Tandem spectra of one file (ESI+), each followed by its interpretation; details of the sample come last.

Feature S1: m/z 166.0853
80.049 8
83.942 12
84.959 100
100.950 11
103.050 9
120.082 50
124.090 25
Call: The ion is C9H12NO2+. A better scan would help confirm this. Much of the strong signal is not assigned to this ion. RT = 334 s

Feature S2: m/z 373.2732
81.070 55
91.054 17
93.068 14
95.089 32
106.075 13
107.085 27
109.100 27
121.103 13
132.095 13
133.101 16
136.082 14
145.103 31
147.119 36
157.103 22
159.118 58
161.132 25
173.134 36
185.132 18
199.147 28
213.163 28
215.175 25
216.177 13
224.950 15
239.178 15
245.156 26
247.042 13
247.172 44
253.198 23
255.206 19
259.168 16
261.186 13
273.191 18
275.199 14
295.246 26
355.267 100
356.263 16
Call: The ion is C24H37O3+. RT = 337 s

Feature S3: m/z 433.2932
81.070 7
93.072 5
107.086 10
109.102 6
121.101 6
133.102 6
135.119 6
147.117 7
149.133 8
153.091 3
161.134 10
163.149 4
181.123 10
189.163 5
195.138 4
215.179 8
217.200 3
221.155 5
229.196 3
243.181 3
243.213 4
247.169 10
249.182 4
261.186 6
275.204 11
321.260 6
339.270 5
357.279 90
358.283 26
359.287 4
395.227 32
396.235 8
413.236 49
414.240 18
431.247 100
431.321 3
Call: The ion is C24H42NaO5+. This ion alone may not settle the call. Much of the strong signal is not assigned to this ion. RT = 357 s

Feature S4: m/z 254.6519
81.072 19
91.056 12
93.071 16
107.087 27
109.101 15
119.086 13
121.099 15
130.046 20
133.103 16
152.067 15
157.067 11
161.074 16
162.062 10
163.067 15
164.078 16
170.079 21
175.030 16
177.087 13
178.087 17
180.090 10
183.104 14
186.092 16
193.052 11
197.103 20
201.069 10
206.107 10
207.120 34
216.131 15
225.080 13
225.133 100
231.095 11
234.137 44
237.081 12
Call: Not annotated. RT = 358 s

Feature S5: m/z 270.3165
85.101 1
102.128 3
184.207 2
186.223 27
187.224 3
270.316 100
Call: The ion is C18H40N+. A better scan would help confirm this. RT = 323 s

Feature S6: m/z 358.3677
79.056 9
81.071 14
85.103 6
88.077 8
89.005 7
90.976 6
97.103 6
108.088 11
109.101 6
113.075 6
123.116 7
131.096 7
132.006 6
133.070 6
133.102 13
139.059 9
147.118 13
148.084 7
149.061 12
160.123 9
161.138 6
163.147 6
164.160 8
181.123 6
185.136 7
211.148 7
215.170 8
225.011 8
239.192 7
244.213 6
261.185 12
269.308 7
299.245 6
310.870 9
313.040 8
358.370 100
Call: Ion formula probably C22H48NO2+. A better scan would help confirm this. RT = 376 s

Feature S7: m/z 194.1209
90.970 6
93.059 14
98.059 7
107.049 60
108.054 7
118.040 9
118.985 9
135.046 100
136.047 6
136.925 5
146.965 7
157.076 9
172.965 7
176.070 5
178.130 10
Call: Unassigned. RT = 335 s

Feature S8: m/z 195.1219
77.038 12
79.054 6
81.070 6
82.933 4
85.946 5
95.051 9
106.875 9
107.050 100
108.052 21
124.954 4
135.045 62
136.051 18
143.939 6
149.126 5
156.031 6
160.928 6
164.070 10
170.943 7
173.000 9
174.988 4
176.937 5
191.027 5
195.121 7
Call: The ion is C11H16NO2+. What was isolated is the M+1 isotope of that ion. Estimated probability 0.95. RT = 326 s

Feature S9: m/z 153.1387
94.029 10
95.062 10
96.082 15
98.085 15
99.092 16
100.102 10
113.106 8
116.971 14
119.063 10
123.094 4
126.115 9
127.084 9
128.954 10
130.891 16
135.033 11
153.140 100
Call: The ion is C9H17N2+. RT = 365 s

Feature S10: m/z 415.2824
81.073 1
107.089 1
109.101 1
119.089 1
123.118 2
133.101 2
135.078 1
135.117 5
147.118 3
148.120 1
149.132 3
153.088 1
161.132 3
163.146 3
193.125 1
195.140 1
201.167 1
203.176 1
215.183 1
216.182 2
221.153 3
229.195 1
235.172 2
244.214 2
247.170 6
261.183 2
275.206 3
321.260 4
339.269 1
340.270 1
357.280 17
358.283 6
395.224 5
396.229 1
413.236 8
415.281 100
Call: [M+Na]+ of C24H40O4; a weak lead is Deoxycholic acid, CC(CCC(=O)O)C1CCC2C3CCC4CC(O)CCC4(C)C3CC(O)C12C or something close to it. Estimated probability 0.56. RT = 353 s.
Peak assignments: 415.281: precursor | 357.280: C24H37O2+ loss of H3NaO2 | 339.269: C24H35O+ loss of H5NaO3 | 247.170: C16H23O2+ loss of C8H17NaO2 | 229.195: C17H25+ loss of C7H15NaO4 | 221.153: C14H21O2+ loss of C10H19NaO2 | 161.132: C12H17+ | 153.088: C7H14NaO2+ | 149.132: C11H17+ | 135.117: C10H15+ | 135.078: C7H12NaO+ | 133.101: C10H13+ | 123.118: C9H15+ | 109.101: C8H13+
Candidates for C24H40O4 [M+Na]+, with the chance of each: Deoxycholic acid, CC(CCC(=O)O)C1CCC2C3CCC4CC(O)CCC4(C)C3CC(O)C12C 0.26 | ChenoDeoxyCholic acid, CC(CCC(=O)O)C1CCC2C3C(O)CC4CC(O)CCC4(C)C3CCC12C 0.05 | 1beta,3alpha-Dihydroxy-5beta-cholan-24-oic Acid, CC(CCC(=O)O)C1CCC2C3CCC4CC(O)CC(O)C4(C)C3CCC12C 0.04 | Hyodeoxycholic acid, CC(CCC(=O)O)C1CCC2C3CC(O)C4CC(O)CCC4(C)C3CCC12C 0.03 | none of these 0.62

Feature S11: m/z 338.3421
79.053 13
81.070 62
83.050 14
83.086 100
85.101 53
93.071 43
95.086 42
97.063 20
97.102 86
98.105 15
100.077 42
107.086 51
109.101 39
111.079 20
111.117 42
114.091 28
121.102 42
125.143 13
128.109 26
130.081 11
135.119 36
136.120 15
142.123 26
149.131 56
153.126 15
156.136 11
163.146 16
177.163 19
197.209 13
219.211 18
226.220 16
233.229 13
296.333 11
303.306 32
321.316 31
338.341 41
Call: Ion C22H44NO+, likely [M+H]+ of C22H43NO; structure open. Estimated probability 0.95. RT = 382 s.
Peak assignments: 338.341: precursor | 321.316: C22H41O+ loss of NH3 | 303.306: C22H39+ loss of H2O + NH3 | 177.163: C13H21+ loss of C9H23NO | 149.131: C11H17+ loss of C11H27NO | 142.123: C8H16NO+ loss of C14H28 | 121.102: C9H13+ | 114.091: C6H12NO+ | 111.117: C8H15+ | 109.101: C8H13+ | 107.086: C8H11+ | 100.077: C5H10NO+ | 97.102: C7H13+ | 95.086: C7H11+ | 93.071: C7H9+ | 85.101: C6H13+ | 83.086: C6H11+ | 83.050: C5H7O+ | 81.070: C6H9+

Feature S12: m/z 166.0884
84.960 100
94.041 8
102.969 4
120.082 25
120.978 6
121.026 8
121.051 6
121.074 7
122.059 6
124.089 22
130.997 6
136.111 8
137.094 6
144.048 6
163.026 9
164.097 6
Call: Losses from the precursor: CH2O2 to 120.082. RT = 316 s

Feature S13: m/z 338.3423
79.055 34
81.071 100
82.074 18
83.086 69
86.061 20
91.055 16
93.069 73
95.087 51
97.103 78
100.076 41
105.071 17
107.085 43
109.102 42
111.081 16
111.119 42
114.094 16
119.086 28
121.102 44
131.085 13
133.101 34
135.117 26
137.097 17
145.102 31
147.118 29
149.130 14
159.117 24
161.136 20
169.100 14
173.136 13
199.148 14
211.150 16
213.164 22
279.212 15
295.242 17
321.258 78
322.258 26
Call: The ion is C22H44NO+. A better scan would help confirm this. RT = 361 s

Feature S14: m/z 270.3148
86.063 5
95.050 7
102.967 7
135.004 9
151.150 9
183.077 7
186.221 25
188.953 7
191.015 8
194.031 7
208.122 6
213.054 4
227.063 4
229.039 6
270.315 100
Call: Ion formula probably C18H40N+. RT = 373 s

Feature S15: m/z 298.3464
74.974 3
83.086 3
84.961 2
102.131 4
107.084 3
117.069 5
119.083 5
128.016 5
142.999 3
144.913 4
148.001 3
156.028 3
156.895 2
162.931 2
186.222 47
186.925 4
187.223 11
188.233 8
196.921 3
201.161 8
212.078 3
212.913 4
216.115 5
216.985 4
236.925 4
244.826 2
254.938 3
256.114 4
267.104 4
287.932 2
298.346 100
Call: Ion formula probably C20H44N+. Class: Organonitrogen compounds. Estimated probability 0.86. RT = 349 s.
Peak assignments: 298.346: precursor | 186.222: C12H28N+ loss of C8H16 | 83.086: C6H11+

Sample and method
Mass spectrometer: maXis
Run details: extract: methanol; method: polar C18 reverse phase, positive ESI, maXis Q-ToF; time: 72 h anaerobic incubation; run type: medium control
Data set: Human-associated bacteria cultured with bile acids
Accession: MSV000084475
